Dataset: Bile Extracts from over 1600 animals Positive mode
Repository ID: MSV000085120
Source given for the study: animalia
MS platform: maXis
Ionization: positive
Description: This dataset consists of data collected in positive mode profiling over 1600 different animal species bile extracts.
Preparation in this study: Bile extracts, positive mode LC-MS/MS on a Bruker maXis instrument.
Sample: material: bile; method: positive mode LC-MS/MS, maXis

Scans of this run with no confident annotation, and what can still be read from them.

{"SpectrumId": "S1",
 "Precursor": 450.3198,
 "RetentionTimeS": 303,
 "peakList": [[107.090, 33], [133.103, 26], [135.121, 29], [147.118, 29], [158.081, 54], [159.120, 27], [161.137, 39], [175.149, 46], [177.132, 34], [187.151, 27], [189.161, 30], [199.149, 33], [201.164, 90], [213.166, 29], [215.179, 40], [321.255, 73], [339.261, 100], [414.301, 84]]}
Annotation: The ion is C26H44NO5+.

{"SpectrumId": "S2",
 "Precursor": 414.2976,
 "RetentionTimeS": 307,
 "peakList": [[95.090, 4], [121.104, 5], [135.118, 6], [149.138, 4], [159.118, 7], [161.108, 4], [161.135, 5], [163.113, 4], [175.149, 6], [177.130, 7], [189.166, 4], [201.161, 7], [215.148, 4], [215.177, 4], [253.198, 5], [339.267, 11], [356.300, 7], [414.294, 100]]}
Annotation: Neutral losses: C2H5NO2 to 339.267. By mass alone: 135.118 C10H15+. No formula scored well. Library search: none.

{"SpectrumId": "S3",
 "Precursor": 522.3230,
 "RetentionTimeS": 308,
 "peakList": [[121.105, 19], [126.025, 17], [147.117, 24, "C11H15+"], [148.006, 100, "C4H6NO3S+"], [149.135, 26], [161.137, 34, "C9H21S+"], [175.152, 25, "C10H23S+"], [189.167, 28, "C11H25S+"], [201.166, 69, "C15H21+"], [208.063, 25], [215.180, 64, "C16H23+"], [236.056, 19, "C11H10NO5+"], [255.212, 22, "C19H27+"], [283.239, 18], [379.298, 17, "C27H39O+"], [486.261, 79], [487.262, 20], [522.322, 39, "C29H48NO5S+ precursor"]]}
Annotation: The ion is C29H48NO5S+. A better scan would help confirm this. (p = 0.91)

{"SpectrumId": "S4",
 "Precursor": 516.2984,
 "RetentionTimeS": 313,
 "peakList": [[126.025, 51], [149.133, 27, "C11H17+"], [163.147, 26, "C12H19+"], [175.148, 26, "C13H19+"], [189.161, 38], [199.142, 25], [201.164, 57, "C15H21+"], [203.179, 25, "C15H23+"], [213.164, 29, "C16H21+"], [215.179, 52, "C16H23+"], [255.212, 54, "C19H27+"], [283.241, 37, "C21H31+"], [337.248, 30], [383.329, 100], [401.343, 54], [462.269, 53, "C26H40NO4S+ (loss of 3 H2O)"], [464.279, 25], [480.283, 30]]}
Annotation: Best ion formula, uncertain: C26H46NO7S+. Likely class: Steroids and steroid derivatives. (p = 0.86)

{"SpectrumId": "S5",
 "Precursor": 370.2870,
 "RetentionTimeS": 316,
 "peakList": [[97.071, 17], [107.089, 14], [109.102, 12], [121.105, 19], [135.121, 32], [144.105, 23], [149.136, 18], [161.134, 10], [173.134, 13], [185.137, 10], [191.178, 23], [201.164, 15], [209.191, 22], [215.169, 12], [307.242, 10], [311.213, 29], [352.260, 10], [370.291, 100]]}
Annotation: Neutral losses: C3H9N to 311.213. By mass alone: 173.134 C13H17+, 109.102 C8H13+. No formula scored well. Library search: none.

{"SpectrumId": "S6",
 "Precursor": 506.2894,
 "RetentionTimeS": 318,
 "peakList": [[148.005, 100, "C2H7NNaO3S+"], [149.009, 4], [150.003, 4], [488.277, 51], [489.282, 17], [490.282, 5], [506.286, 3, "C26H45NNaO5S+ precursor"]]}
Annotation: C26H45NNaO5S+; most likely C26H45NO5S as [M+Na]+. No structure assigned. A better scan would help confirm this. (p = 0.72)

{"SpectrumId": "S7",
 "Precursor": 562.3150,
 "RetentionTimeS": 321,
 "peakList": [[142.937, 8], [148.006, 78, "C4H6NO3S+"], [201.162, 4], [400.303, 4], [439.320, 4], [506.329, 5], [507.332, 5], [522.252, 4], [526.204, 9], [526.294, 100], [527.297, 34], [528.309, 34], [529.310, 9], [540.260, 5], [541.279, 3], [544.308, 10, "C29H47NNaO5S+ (loss of H2O)"], [545.313, 4], [562.311, 7]]}
Annotation: Best ion formula, uncertain: C29H49NNaO6S+. Likely class: Steroids and steroid derivatives. (p = 0.61).
Structure candidates for C29H49NO6S [M+Na]+, most likely first: CC(=CCCC(C)C1CCC2C3C(O)CC4CC(O)CCC4(C)C3CCC12C)C(=O)NCCS(=O)(=O)O (in silico): 0.07 | CCC1C(=O)C2C3CCC(C(C)CC(C)C(=O)NCCS(=O)(=O)O)C3(C)CCC2C2(C)CCC(O)CC12: 0.05 | not listed: 0.88

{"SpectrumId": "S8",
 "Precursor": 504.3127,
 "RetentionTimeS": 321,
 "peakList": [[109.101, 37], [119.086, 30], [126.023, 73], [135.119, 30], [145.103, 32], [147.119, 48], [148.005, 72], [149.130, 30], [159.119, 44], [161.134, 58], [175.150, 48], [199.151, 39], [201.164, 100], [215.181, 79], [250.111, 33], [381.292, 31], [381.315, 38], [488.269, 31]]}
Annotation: By mass alone: 161.134 C12H17+, 119.086 C9H11+. No formula scored well. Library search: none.

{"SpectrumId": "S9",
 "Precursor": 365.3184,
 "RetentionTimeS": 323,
 "peakList": [[105.073, 55], [133.102, 47, "C10H13+"], [145.102, 88, "C11H13+"], [147.119, 72], [159.120, 83], [171.120, 50], [173.135, 57], [185.134, 55, "C14H17+"], [187.150, 76, "C14H19+"], [199.148, 65, "C15H19+"], [201.163, 59, "C15H21+"], [213.164, 84, "C16H21+"], [215.182, 71], [253.194, 55, "C19H25+"], [255.208, 49], [281.226, 72, "C21H29+ (loss of C6H12)"], [283.238, 57], [365.320, 100, "C27H41+ precursor"]]}
Annotation: Best ion formula, uncertain: C27H41+. Another ion of the same compound would help confirm this. (p = 0.60)

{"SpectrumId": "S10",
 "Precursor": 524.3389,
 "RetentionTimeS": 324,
 "peakList": [[107.087, 31, "C8H11+"], [126.024, 61], [133.104, 41, "C7H17S+"], [135.118, 37, "C10H15+"], [147.118, 56, "C11H15+"], [149.134, 37], [159.118, 41, "C12H15+"], [161.134, 44, "C12H17+"], [173.136, 27, "C10H21S+"], [175.152, 48, "C10H23S+"], [189.163, 31, "C14H21+"], [201.166, 100], [215.182, 97, "C13H27S+"], [229.197, 28, "C17H25+"], [250.111, 50, "C10H20NO4S+"], [381.313, 75], [506.332, 78, "C29H48NO4S+ (loss of H2O)"], [507.327, 26]]}
Annotation: The ion is C29H50NO5S+. (p = 1.00)

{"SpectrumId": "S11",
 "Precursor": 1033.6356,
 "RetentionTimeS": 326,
 "peakList": [[271.205, 3], [365.319, 32, "C27H41+"], [366.323, 8], [383.329, 100, "C27H43O+"], [384.334, 26], [385.336, 4], [401.340, 30, "C27H45O2+"], [402.342, 11], [419.349, 3], [441.340, 3], [462.263, 3], [463.286, 14], [464.288, 6], [480.275, 6], [481.297, 50], [482.301, 13], [483.298, 4], [506.327, 4]]}
Annotation: Best ion formula, uncertain: C54H97O14S2+. (p = 0.57)

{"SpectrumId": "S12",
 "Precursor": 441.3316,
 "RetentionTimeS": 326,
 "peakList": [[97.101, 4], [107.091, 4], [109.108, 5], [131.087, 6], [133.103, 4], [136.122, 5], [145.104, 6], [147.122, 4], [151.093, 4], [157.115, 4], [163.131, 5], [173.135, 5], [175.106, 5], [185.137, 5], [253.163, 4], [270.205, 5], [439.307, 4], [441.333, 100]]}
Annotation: Best ion formula, uncertain: C27H46NaO3+. Another ion of the same compound would help confirm this.

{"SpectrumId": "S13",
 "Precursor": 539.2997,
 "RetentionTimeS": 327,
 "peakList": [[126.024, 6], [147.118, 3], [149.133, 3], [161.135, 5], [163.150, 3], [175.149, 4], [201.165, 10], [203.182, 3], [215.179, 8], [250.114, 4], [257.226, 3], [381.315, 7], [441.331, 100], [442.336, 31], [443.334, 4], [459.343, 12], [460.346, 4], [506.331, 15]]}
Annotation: C27H48NaO7S+; most likely C27H48O7S as [M+Na]+. No structure assigned.

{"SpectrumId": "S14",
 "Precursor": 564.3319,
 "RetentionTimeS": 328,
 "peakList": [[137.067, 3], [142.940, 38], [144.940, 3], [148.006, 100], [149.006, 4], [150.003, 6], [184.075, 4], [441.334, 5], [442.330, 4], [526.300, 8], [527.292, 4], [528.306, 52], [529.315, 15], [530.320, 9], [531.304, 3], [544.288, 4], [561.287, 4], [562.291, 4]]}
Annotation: The ion is C29H51NNaO6S+. A better scan would help confirm this.

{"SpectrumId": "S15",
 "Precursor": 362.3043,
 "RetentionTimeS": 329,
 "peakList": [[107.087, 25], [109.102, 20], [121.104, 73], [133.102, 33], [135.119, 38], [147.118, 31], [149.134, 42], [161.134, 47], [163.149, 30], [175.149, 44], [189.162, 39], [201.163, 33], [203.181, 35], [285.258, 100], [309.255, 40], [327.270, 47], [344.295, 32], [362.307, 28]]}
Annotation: The ion is C23H40NO2+.

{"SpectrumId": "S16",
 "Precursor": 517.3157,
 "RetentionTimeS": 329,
 "peakList": [[135.121, 16], [147.119, 24], [161.134, 35, "C12H17+"], [173.132, 20, "C13H17+"], [175.148, 22, "C13H19+"], [187.152, 24, "C11H23S+"], [201.163, 36, "C15H21+"], [203.178, 19, "C15H23+"], [213.165, 25, "C16H21+"], [215.181, 26, "C16H23+"], [255.212, 34, "C19H27+"], [257.226, 17, "C19H29+"], [365.318, 85], [366.326, 23], [383.329, 100], [384.331, 25], [401.339, 20], [463.288, 23, "C27H43O4S+ (loss of 3 H2O)"]]}
Annotation: C27H49O7S+; most likely C27H48O7S as [M+H]+. No structure assigned. A better scan would help confirm this. (p = 0.85)

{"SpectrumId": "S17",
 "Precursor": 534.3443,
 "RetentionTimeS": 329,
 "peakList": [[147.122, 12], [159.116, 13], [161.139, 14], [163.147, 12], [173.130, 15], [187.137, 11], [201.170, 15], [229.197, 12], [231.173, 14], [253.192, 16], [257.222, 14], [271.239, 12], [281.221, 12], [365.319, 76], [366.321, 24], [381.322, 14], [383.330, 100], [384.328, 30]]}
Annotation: The ion is C27H52NO7S+. A better scan would help confirm this.

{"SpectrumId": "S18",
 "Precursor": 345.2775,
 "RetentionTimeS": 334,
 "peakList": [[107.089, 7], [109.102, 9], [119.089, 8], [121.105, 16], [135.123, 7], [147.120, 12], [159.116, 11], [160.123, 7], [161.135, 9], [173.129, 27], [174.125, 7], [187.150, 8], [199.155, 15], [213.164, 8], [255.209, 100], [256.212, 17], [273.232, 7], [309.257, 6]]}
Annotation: Best ion formula, uncertain: C23H37O2+.

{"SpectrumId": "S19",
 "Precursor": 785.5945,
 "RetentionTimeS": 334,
 "peakList": [[149.137, 3], [161.134, 4], [175.151, 2], [184.075, 11], [195.143, 4], [215.178, 4], [243.212, 3], [247.169, 3], [249.190, 2], [257.228, 2], [261.183, 2], [275.202, 3], [321.256, 3], [339.268, 4], [357.278, 100, "C24H37O2+"], [358.280, 22], [359.279, 3], [437.183, 3]]}
Annotation: The ion is C48H81O8+. A better scan would help confirm this. (p = 0.94).
Structure candidates for C24H40O4 [2M+H]+, most likely first: Deoxycholic acid, CC(CCC(=O)O)C1CCC2C3CCC4CC(O)CCC4(C)C3CC(O)C12C: 0.30 | not listed: 0.70

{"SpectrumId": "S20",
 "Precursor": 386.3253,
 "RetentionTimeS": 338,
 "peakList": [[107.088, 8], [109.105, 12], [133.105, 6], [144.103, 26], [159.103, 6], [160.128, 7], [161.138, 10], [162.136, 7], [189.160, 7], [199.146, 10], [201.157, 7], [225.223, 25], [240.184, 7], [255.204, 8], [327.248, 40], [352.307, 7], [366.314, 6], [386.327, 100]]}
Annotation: Best ion formula, uncertain: C22H44NO4+.

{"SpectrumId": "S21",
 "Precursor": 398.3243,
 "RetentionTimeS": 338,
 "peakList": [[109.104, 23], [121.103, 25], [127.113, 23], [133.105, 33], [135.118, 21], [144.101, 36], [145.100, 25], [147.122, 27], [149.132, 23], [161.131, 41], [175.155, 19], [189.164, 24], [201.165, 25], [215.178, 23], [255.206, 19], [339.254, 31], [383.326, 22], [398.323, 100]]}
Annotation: Neutral losses: C3H9N to 339.254. By mass alone: 135.118 C10H15+. No formula scored well. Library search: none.

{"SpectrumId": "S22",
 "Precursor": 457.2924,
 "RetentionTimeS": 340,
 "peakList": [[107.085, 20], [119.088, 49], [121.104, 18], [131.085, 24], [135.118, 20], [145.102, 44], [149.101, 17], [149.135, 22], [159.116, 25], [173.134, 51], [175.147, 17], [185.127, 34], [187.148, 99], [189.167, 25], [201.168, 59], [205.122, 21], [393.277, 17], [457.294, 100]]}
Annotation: Best ion formula, uncertain: C28H41O5+.

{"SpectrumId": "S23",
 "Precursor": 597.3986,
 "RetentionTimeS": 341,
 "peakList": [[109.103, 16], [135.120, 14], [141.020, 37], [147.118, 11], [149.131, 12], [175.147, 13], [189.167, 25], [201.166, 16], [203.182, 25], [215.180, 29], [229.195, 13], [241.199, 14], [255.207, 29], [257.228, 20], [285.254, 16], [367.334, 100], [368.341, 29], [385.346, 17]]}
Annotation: The ion is C33H57O9+. A better scan would help confirm this.

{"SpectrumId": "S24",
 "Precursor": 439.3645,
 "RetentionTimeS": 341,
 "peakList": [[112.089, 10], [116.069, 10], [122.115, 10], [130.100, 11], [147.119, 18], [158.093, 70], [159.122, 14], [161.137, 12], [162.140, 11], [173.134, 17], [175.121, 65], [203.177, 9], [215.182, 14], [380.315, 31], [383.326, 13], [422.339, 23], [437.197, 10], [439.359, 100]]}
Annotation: Neutral losses: NH3 to 422.339. Ranked ion formulas (unconfirmed): C24H47N4O3+ (66% of fragment height). If right, neutral C24H46N4O3, [M+H]+. Assuming C24H47N4O3+: fragment formulas: 422.339 C24H44N3O3+, 383.326 C22H43N2O3+, 380.315 C23H42NO3+, 203.177 C10H23N2O2+, 173.134 C13H17+, 158.093 C6H12N3O2+. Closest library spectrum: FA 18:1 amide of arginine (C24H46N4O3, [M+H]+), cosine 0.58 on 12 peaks; too weak to name it. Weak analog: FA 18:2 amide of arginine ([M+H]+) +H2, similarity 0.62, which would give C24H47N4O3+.

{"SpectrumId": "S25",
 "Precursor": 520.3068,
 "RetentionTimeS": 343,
 "peakList": [[109.101, 30, "C8H13+"], [126.025, 56], [135.120, 56], [145.104, 45], [148.007, 100, "C4H6NO3S+"], [157.103, 38, "C12H13+"], [159.119, 37, "C9H19S+"], [161.101, 26, "C8H17OS+"], [171.118, 26, "C13H15+"], [175.113, 30, "C12H15O+"], [211.148, 29, "C16H19+"], [259.205, 32, "C18H27O+"], [269.190, 40, "C19H25O+"], [367.302, 41], [377.280, 36], [395.294, 87, "C27H39O2+"], [396.302, 37, "C27H40O2+•"], [486.262, 44]]}
Annotation: Best ion formula, uncertain: C29H46NO5S+. (p = 0.62)
